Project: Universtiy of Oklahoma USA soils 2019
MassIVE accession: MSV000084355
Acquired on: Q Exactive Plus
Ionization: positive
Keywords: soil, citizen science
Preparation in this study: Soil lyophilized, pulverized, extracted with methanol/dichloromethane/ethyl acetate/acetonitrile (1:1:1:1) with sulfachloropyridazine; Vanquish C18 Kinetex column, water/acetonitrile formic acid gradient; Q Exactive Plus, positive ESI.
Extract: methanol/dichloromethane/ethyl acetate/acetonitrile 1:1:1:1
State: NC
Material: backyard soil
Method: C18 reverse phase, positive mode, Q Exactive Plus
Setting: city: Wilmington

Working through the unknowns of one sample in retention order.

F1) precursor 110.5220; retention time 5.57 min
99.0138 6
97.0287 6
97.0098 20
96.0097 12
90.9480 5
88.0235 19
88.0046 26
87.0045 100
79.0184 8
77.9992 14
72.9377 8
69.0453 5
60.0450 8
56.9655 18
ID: No formula scored well. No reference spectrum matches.

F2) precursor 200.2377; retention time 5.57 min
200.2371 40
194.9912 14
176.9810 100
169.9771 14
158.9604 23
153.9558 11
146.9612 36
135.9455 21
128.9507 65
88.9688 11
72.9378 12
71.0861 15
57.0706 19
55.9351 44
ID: Best ion formula, uncertain: C13H30N+. The call may need more than this one scan. Much of the strong signal is not assigned to this ion.

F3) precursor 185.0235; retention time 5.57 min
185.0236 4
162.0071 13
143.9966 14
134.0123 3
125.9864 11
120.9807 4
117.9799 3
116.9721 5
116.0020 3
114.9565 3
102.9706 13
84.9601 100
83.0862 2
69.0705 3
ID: Likely calcium adduct ion: CaC5H9N2O3+.

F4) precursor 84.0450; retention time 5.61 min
84.0448 100 C4H6NO+ (precursor)
69.9021 1
56.0502 20 C3H6N+ (loss of CO)
ID: C4H6NO+; most likely C4H5NO as [M+H]+. No structure assigned. A better scan would help confirm this.

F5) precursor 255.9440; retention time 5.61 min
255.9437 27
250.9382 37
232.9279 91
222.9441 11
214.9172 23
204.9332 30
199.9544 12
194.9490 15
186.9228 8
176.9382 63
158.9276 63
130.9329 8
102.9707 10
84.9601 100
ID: Likely inorganic or metal-containing ion.

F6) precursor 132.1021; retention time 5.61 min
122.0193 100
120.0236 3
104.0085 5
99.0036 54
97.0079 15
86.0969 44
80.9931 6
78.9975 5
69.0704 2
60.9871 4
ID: Ion formula C6H14NO2+; adduct and structure open. Much of the strong signal is not assigned to this ion.

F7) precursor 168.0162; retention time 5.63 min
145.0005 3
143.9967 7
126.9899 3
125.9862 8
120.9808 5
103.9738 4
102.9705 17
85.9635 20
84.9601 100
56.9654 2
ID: Likely inorganic or metal-containing ion.

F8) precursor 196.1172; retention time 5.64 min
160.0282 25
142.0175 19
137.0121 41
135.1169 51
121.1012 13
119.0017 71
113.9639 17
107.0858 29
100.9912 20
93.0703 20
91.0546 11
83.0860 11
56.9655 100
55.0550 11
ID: Small ions: 135.1169 C10H15+, 121.1012 C9H13+, 107.0858 C8H11+, 93.0703 C7H9+, 91.0546 C7H7+, 83.0860 C6H11+, 55.0550 C4H7+. No formula scored well. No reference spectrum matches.

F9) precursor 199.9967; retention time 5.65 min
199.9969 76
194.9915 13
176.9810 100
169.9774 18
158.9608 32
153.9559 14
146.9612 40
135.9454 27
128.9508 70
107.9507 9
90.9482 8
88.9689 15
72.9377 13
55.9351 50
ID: Likely inorganic or metal-containing ion.

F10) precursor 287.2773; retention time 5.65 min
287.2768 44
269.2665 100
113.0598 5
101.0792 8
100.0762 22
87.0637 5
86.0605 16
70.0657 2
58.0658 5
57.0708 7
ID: Ion formula C17H36NO2+; adduct and structure open. What was isolated is the M+1 isotope of that ion.

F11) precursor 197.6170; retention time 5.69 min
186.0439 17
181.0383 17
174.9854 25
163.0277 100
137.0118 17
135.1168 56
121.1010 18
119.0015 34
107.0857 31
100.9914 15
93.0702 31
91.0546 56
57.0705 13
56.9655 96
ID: No formula scored well. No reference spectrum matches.

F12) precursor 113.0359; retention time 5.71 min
113.0347 100 C4H5N2O2+ (precursor)
107.8482 1
99.1080 1
96.0084 28 C4H2NO2+ (loss of NH3)
95.0609 2
95.0244 5 C4H3N2O+ (loss of H2O)
90.0012 4
89.0029 1
86.0605 2
76.9171 1
71.9526 1
70.0293 43 C3H4NO+ (loss of HNCO)
69.0341 30
68.0501 5
ID: Tentatively Uracil, O=c1cc[nH]c(=O)[nH]1 (C4H4N2O2, [M+H]+).
Possible structures for C4H4N2O2 [M+H]+ (probability): Uracil, O=c1cc[nH]c(=O)[nH]1, p=52% | not listed, p=48%

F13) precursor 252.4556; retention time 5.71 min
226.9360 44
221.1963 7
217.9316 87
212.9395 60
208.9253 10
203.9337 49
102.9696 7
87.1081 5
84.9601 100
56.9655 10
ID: Likely inorganic or metal-containing ion.

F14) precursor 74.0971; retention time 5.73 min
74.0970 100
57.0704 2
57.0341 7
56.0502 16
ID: Best ion formula, uncertain: C4H12N+.

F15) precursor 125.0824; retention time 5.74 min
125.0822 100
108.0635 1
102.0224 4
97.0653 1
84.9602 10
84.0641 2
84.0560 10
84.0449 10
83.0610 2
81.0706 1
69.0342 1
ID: Ion formula C5H9N4+; adduct and structure open.

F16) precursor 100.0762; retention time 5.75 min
100.0760 100 C5H10NO+ (precursor)
83.0860 19
83.0497 19 C5H7O+ (loss of NH3)
83.0242 4
83.0132 15
82.0658 3 C5H8N+ (loss of H2O)
82.0292 5
72.0816 3 C4H10N+ (loss of CO)
72.0449 5 C3H6NO+ (loss of C2H4)
58.9615 5
57.0706 18 C4H9+ (loss of HNCO)
56.0502 4 C3H6N+ (loss of C2H4O)
55.0549 35 C4H7+ (loss of CH3NO)
55.0186 3 C3H3O+ (loss of C2H7N)
ID: C5H10NO+; most likely C5H9NO as [M+H]+. No structure assigned.

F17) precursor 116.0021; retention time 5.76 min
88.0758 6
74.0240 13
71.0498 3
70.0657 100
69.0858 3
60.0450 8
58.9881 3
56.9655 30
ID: No formula scored well. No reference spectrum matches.

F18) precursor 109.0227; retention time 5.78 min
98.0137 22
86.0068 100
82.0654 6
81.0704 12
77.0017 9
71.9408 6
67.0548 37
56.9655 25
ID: No formula scored well. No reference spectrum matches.

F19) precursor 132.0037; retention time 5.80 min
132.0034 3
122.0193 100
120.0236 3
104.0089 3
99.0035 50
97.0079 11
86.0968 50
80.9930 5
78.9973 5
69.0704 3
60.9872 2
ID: Likely magnesium adduct ion: MgC4H5O2Na+.

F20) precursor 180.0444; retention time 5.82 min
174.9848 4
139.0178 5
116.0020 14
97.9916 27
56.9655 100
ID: Likely calcium adduct ion: CaC6H10N3O+.

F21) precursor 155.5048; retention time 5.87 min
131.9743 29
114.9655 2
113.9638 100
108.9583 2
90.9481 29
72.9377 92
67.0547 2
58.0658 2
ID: Likely inorganic or metal-containing ion.

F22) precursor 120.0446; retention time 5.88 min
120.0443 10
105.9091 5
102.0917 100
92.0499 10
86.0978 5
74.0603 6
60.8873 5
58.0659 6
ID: Best ion formula, uncertain: C7H6NO+. The call may need more than this one scan.

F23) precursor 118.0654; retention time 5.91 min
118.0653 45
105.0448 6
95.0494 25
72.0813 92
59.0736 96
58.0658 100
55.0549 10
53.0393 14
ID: Ion formula C8H8N+; adduct and structure open.

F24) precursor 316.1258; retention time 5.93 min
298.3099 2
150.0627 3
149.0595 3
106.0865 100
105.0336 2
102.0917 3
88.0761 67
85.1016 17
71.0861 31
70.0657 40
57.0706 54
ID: Small ions: 106.0865 C4H12NO2+, 88.0761 C4H10NO+, 85.1016 C6H13+, 71.0861 C5H11+, 70.0657 C4H8N+, 57.0706 C4H9+. Possible markers: 70.0657 (proline immonium). No formula scored well. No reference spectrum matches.

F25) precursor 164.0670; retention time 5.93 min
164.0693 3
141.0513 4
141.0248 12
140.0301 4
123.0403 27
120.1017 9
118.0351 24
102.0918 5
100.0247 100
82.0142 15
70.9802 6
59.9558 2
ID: Likely magnesium adduct ion: MgC6H10N3O+.

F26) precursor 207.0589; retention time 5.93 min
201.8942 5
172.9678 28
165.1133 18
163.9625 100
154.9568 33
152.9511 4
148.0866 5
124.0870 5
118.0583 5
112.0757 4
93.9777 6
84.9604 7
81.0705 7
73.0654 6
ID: Small ions: 81.0705 C6H9+. No formula scored well. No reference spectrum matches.

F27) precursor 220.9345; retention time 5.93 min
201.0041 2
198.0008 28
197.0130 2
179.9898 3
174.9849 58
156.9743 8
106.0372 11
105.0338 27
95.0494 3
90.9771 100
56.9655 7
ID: Likely inorganic or metal-containing ion.

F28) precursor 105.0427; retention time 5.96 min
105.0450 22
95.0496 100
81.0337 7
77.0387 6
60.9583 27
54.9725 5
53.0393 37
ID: Small ions: 53.0393 C4H5+. No formula scored well. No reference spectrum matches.

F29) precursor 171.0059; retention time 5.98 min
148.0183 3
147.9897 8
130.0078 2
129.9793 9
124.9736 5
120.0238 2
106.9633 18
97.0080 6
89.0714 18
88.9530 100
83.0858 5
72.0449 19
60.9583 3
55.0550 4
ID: Best ion formula, uncertain: C8H4NaO3+. Another ion of the same compound would help confirm this. Much of the strong signal is not assigned to this ion.
